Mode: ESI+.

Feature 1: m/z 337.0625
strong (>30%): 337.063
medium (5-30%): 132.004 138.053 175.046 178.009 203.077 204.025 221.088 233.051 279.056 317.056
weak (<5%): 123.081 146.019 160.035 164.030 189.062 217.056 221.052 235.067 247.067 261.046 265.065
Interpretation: Precursor loses HF to 317.056. Fragments with one fitting formula: 123.081 C8H11O+. RT = 3.5 min

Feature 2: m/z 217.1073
strong (>30%): 111.044 [C6H7O2+] 155.071 [C8H11O3+] 173.081 [C8H13O4+] 217.107 [C10H17O5+ (precursor)]
medium (5-30%): 55.055 [C4H7+] 80.948 83.049 [C5H7O+] 89.060 [C4H9O2+] 101.060 [C5H9O2+] 113.060 [C6H9O2+] 129.055 [C6H9O3+] 156.074 174.085 199.097 [C10H15O4+] 201.113
weak (<5%): 81.070 85.065 [C5H9O+] 89.023 95.086 [C7H11+] 127.076 [C7H11O2+] 130.050 155.107
Interpretation: Tentatively Lactone G (AA-DEG), O=C1CCCCC(=O)OCCOCCO1 (C10H16O5, [M+H]+). RT = 3.8 min.
Possible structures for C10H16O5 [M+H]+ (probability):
  Lactone G (AA-DEG), O=C1CCCCC(=O)OCCOCCO1: 62%
  something else: 38%

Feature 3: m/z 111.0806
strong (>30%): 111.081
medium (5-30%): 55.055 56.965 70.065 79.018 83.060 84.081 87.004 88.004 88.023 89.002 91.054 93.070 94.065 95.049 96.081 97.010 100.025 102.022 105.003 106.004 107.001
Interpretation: Precursor loses H2O to 93.070. Fragments with one fitting formula: 95.049 C6H7O+, 93.070 C7H9+, 83.060 C4H7N2+, 70.065 C4H8N+, 55.055 C4H7+. Commonly read as 70.065 (proline immonium), though other structures fit. RT = 3.7 min

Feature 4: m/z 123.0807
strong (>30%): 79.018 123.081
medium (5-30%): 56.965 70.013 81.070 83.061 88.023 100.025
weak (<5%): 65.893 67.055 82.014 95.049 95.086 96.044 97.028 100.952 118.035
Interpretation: C8H11O+; most likely C8H10O as [M+H]+. No structure assigned. RT = 3.5 min

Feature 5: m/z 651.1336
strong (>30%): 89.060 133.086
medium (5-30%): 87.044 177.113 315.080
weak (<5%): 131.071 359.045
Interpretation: Fragments with one fitting formula: 133.086 C6H13O3+, 89.060 C4H9O2+, 87.044 C4H7O2+. Commonly read as 133.086 (polyethylene glycol unit), 89.060 (polyethylene glycol unit), though other structures fit. Tentative formulas, best first: C32H27O15+ 0.43. RT = 3.5 min

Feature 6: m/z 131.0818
strong (>30%): 56.050 [C3H6N+] 85.076 [C4H9N2+] 86.097 102.055 [C4H8NO2+] 131.082 [C5H11N2O2+ (precursor)]
medium (5-30%): 58.066 [C3H8N+] 60.045 [C2H6NO+] 72.068 72.081 [C4H10N+] 74.060 [C3H8NO+] 79.018 86.060 [C4H8NO+] 87.004 87.092 [C4H11N2+] 88.023 88.039 [C3H6NO2+] 88.076 [C4H10NO+] 97.010 100.039 [C4H6NO2+] 113.964 114.055 [C5H8NO2+] 122.020
Interpretation: C5H11N2O2+; most likely C5H10N2O2 as [M+H]+. No structure assigned. RT = 3.7 min.
Possible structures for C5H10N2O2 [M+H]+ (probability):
  2-imidazolidin-1-ylacetic acid, O=C(O)CN1CCNC1: 26%
  something else: 74%

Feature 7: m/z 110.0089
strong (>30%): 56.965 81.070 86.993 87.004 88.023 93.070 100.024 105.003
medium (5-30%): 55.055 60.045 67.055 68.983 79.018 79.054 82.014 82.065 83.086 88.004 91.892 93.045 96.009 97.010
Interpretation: Probably not a sample metabolite as such: magnesium adduct ion, MgC3H4NO2+. This scan alone may not settle the call. RT = 3.6 min

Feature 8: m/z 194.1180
strong (>30%): 135.044 [C8H7O2+] 194.118 [C11H16NO2+ (precursor)]
medium (5-30%): 58.066 [C3H8N+] 89.060 130.017 135.117 [C10H15+] 149.962 172.978
weak (<5%): 93.070 [C7H9+] 107.086 [C8H11+] 111.080 [C7H11O+] 120.081 [C8H10N+] 126.972 131.951 133.086 135.081 136.048 137.096 142.979 159.172 170.973 180.811
Interpretation: Ion formula probably C11H16NO2+. RT = 3.6 min.
Possible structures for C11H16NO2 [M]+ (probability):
  (3-carboxyphenyl)methyl-trimethylazanium, C[N+](C)(C)Cc1cccc(C(=O)O)c1: 47%
  (4-carboxyphenyl)methyl-trimethylazanium, C[N+](C)(C)Cc1ccc(C(=O)O)cc1: 5%
  something else: 48%

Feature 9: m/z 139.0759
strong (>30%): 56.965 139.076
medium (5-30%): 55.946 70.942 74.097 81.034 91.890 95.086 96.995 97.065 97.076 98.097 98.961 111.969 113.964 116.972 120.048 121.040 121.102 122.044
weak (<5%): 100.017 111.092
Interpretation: Precursor loses C2H2O to 97.065, CO2 to 95.086. Fragments with one fitting formula: 97.076 C5H9N2+, 97.065 C6H9O+, 95.086 C7H11+, 81.034 C5H5O+, 74.097 C4H12N+. RT = 3.7 min

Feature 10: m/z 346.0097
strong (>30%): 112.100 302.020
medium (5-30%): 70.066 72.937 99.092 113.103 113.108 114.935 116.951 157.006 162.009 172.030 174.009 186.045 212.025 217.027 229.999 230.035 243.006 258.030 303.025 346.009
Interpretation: Precursor loses CO2 to 302.020. Fragments with one fitting formula: 113.108 C6H13N2+, 99.092 C5H11N2+, 70.066 C4H8N+. RT = 3.5 min

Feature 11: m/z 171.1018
strong (>30%): 67.055 [C5H7+] 83.086 [C6H11+] 88.953 93.070 [C7H9+] 100.112 107.086 [C8H11+] 109.101 [C8H13+] 111.081 [C7H11O+] 125.096 [C8H13O+]
medium (5-30%): 55.055 [C4H7+] 69.070 [C5H9+] 71.050 [C4H7O+] 72.045 89.071 97.065 [C6H9O+] 106.964 112.084 130.967 142.147 148.978 153.091 [C9H13O2+] 155.107
Interpretation: C9H15O3+; most likely C9H14O3 as [M+H]+. No structure assigned. RT = 3.5 min

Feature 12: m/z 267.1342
strong (>30%): 134.097 [C9H12N+] 162.091 [C10H12NO+] 239.139 [C12H19N2O3+]
medium (5-30%): 123.081 [C8H11O+] 130.087 [C6H12NO2+] 135.100 161.107 [C10H13N2+] 197.129 [C10H17N2O2+]
weak (<5%): 59.050 [C3H7O+] 71.049 84.081 [C5H10N+] 84.874 91.892 163.095 198.132 208.120 212.873 221.129 225.123 [C11H17N2O3+] 240.143 245.150 267.134 [C13H19N2O4+ (precursor)]
Interpretation: C13H19N2O4+; most likely C13H18N2O4 as [M+H]+. No structure assigned. Likely class: Carboxylic acids and derivatives. RT = 3.8 min.
Possible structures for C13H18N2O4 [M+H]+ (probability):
  CC(=O)NC(CCCCn1cccc1C=O)C(=O)O (in silico): 19%
  something else: 81%

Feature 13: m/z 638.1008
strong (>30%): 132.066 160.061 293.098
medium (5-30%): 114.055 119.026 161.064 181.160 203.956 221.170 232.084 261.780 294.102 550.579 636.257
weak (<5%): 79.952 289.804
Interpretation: Fragments with one fitting formula: 132.066 C5H10NO3+, 114.055 C5H8NO2+. RT = 3.6 min

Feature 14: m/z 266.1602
strong (>30%): 134.097 [C9H12N+] 162.091 [C10H12NO+]
medium (5-30%): 101.060 [C5H9O2+] 161.107 197.129 239.139
weak (<5%): 59.050 [C3H7O+] 71.050 84.081 97.065 99.044 121.102 123.081 130.086 135.100 140.079 140.952 169.047 191.071 221.128 225.123 249.123
Interpretation: Ion formula probably C11H24NO6+. RT = 3.8 min.
Possible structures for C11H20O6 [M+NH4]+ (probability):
  ascr#9, CC(CCC(=O)O)OC1OC(C)C(O)CC1O: 10%
  something else: 90%

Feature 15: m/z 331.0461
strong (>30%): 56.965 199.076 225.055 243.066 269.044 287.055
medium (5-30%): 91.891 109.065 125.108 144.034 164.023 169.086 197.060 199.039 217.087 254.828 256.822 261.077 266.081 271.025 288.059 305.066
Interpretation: Precursor loses CO2 to 287.055. Fragments with one fitting formula: 125.108 C7H13N2+, 109.065 C7H9O+. RT = 3.5 min

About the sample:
Source: Rattus norvegicus
Mass spectrometer: Q Exactive
This injection: sex: male
Title: Nicotine Feeding Response Metabolomics
Tags: nicotine, untargetted metabolomics
Repository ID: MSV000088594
